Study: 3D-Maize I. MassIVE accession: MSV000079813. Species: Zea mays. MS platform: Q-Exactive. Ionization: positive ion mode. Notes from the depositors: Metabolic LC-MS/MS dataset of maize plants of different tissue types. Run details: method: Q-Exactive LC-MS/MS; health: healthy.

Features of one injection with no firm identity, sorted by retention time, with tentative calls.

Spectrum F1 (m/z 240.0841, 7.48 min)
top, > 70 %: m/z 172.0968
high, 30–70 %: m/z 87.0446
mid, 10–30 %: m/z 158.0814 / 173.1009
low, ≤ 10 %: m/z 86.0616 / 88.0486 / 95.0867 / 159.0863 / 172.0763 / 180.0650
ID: Ion C9H15NNaO5+, likely [M+Na]+ of C9H15NO5; structure open. Class: Carboxylic acids and derivatives. Another ion of the same compound would help confirm this.

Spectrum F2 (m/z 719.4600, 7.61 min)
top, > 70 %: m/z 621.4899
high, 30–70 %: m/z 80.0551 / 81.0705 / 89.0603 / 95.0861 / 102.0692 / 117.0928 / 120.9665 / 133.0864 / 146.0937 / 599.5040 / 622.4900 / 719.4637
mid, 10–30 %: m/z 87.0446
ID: Best ion formula, uncertain: C39H69NaO8P+. A better scan would help confirm this.

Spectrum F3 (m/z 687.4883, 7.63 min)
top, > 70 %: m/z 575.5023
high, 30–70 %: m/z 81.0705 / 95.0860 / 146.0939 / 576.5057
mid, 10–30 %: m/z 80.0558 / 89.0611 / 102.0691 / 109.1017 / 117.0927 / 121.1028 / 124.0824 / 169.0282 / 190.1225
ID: Small ions: 109.1017 C8H13+, 95.0860 C7H11+, 81.0705 C6H9+.

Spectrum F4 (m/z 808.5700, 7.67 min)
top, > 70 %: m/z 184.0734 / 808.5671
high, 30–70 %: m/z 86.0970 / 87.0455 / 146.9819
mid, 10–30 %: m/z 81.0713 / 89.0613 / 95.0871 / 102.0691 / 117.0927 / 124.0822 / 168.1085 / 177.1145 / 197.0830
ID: Small ions: 86.0970 C5H12N+.

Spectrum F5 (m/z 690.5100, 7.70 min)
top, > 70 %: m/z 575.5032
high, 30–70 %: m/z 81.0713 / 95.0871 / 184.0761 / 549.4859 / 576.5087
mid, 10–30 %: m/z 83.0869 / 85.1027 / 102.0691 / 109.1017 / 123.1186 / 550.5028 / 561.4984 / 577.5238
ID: Ion formula C37H73NO8P+; adduct and structure open. A better scan would help confirm this.

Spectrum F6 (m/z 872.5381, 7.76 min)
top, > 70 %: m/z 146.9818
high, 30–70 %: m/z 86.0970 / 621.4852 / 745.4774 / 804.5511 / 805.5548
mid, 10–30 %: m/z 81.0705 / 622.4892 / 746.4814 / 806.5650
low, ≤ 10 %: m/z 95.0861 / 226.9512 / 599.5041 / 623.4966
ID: Small ions: 95.0861 C7H11+, 86.0970 C5H12N+, 81.0705 C6H9+.

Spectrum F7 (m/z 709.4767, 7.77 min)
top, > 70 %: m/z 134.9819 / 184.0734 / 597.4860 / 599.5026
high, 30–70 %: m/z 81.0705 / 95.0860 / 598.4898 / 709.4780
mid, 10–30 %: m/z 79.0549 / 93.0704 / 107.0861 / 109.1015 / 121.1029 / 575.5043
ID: Small ions: 109.1015 C8H13+, 107.0861 C8H11+, 95.0860 C7H11+, 93.0704 C7H9+, 81.0705 C6H9+, 79.0549 C6H7+.

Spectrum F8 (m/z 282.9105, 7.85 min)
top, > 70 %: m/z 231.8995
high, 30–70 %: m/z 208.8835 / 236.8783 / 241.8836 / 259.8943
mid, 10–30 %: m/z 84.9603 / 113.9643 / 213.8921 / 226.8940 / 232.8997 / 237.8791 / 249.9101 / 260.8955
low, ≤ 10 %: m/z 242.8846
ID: Likely inorganic or metal-containing ion.

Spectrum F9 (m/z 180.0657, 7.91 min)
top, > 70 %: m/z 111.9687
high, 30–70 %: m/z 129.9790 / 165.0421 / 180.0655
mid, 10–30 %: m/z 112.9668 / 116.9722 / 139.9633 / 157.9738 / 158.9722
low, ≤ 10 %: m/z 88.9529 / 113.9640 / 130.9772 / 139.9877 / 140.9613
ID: Probably not a sample metabolite as such: calcium adduct ion, CaC4H13N4Na+.

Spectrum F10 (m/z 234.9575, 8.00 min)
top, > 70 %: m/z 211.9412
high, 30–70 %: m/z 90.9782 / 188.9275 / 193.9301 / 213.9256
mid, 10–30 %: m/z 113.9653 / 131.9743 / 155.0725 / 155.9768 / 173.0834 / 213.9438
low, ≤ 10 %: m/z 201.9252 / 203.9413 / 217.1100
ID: Likely inorganic or metal-containing ion.

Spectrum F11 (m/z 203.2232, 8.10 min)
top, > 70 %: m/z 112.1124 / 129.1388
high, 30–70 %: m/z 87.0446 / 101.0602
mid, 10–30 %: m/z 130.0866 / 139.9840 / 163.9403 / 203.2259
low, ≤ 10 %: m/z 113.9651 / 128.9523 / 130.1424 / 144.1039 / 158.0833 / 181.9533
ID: [M+H]+ of C10H26N4, probably Spermine, NCCCNCCCCNCCCN. Some main peaks are unassigned, so the spectrum may be mixed.

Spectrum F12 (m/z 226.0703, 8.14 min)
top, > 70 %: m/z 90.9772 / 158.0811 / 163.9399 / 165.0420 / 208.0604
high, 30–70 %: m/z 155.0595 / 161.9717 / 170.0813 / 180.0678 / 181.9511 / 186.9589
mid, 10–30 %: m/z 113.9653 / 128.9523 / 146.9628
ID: Neutral losses: H2O to 208.0604.

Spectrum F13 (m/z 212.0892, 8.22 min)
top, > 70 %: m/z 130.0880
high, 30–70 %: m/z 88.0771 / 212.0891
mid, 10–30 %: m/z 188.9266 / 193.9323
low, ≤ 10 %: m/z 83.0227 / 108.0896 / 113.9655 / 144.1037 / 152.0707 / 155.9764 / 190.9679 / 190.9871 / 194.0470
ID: Ion formula C8H15NNaO4+; adduct and structure open. A better scan would help confirm this. Some main peaks are unassigned, so the spectrum may be mixed.

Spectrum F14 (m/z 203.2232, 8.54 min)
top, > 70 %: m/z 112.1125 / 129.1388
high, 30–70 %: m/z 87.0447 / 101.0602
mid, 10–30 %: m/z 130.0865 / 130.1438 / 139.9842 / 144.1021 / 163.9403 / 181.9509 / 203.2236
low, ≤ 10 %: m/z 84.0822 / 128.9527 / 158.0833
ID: [M+H]+ of C10H26N4, probably Spermine, NCCCNCCCCNCCCN. Some main peaks are unassigned, so the spectrum may be mixed.

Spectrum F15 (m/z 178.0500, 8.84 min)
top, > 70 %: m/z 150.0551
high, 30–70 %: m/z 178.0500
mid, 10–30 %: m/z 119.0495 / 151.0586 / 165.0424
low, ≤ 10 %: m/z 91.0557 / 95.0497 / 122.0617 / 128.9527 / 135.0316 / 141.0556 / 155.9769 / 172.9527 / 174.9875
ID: Neutral losses: CO to 150.0551. Ion C9H8NO3+, likely [M+H]+ of C9H7NO3; structure open. A better scan would help confirm this.
Ranked candidates: 5-Methoxyisatin, COc1ccc2c(c1)C(=O)C(=O)N2 as [M+H]+, p=7% | 2-Hydroxy-7-methoxy-2H-1,4-benzoxazin-3(4H)-one, COc1ccc2c(c1)OC(O)C(=O)N2 as [M+H-H2O]+, p=3% | none of these, p=90%

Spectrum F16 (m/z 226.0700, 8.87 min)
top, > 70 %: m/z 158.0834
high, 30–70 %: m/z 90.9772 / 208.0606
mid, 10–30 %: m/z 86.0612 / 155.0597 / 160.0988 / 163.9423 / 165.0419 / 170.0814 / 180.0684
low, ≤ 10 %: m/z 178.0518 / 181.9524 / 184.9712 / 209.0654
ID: Neutral losses: H2O to 208.0606. Best ion formula, uncertain: C10H12NO5+. A better scan would help confirm this. Some main peaks are unassigned, so the spectrum may be mixed.
